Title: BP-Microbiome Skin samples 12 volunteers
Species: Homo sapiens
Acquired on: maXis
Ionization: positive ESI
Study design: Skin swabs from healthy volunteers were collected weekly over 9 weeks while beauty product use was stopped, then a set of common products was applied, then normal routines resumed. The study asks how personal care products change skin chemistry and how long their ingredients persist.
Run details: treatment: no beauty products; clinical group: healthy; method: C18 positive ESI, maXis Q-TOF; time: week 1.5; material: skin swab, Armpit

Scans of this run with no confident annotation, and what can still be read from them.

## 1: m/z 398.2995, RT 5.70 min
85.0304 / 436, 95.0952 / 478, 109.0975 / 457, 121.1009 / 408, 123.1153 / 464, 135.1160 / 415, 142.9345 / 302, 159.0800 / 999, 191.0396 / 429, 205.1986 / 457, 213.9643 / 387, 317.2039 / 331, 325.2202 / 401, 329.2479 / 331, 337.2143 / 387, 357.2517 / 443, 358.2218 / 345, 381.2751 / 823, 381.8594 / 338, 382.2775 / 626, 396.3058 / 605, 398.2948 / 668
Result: Low-mass fragments fit 121.1009 C9H13+.

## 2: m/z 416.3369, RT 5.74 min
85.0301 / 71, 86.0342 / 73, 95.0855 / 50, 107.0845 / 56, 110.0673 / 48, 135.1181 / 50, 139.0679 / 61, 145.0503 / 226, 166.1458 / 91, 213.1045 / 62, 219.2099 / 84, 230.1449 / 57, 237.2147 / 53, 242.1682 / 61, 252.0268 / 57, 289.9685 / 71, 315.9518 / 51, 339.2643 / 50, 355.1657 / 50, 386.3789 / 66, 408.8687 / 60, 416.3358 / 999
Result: Best ion formula, uncertain: C23H46NO5+.

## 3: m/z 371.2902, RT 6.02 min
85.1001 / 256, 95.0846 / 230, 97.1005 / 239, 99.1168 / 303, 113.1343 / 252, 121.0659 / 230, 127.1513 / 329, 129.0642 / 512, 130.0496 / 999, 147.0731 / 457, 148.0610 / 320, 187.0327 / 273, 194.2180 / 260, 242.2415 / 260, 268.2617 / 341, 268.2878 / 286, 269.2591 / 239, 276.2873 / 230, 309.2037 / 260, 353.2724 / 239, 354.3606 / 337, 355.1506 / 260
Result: Low-mass fragments fit 130.0496 C5H8NO3+, 99.1168 C7H15+, 97.1005 C7H13+, 85.1001 C6H13+.

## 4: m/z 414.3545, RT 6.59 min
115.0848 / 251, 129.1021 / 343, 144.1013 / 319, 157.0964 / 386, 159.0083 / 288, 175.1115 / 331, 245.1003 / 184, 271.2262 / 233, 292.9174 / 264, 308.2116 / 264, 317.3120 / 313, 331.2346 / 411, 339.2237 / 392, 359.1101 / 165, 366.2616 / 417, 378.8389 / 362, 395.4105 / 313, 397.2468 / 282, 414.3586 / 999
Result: Best ion formula, uncertain: C24H48NO4+. This scan alone may not settle the call. Much of the strong signal is not assigned to this ion.

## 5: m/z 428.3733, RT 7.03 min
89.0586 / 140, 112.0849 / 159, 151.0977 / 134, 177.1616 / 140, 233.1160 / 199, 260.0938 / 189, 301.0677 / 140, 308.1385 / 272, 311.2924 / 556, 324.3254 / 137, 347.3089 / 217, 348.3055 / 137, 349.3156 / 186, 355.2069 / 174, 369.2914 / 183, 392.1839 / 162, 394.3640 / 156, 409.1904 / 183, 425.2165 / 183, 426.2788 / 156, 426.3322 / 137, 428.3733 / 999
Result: Best ion formula, uncertain: C25H50NO4+. Much of the strong signal is not assigned to this ion.

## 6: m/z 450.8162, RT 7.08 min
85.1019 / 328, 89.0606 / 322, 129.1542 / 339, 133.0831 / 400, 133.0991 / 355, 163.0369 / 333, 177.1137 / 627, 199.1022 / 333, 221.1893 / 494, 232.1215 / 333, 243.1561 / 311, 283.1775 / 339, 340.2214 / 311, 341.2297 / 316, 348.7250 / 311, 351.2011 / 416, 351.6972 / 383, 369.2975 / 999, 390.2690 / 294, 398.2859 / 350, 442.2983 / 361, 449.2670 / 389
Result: Low-mass fragments fit 89.0606 C4H9O2+, 85.1019 C6H13+.

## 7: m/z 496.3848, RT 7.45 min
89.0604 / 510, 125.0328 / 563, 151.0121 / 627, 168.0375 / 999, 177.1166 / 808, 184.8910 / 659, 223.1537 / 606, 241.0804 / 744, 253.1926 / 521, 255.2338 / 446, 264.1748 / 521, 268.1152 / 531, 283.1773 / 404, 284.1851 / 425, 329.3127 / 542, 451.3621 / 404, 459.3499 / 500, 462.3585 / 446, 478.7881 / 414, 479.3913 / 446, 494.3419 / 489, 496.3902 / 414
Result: Neutral losses: CH3NO to 451.3621. Low-mass fragments fit 89.0604 C4H9O2+.

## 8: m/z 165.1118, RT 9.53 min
108.4115 / 999, 124.0881 / 825 <C6H10N3+>, 148.0866 / 825 <C8H10N3+>
Result: Best ion formula, uncertain: C8H13N4+. (p = 0.89)
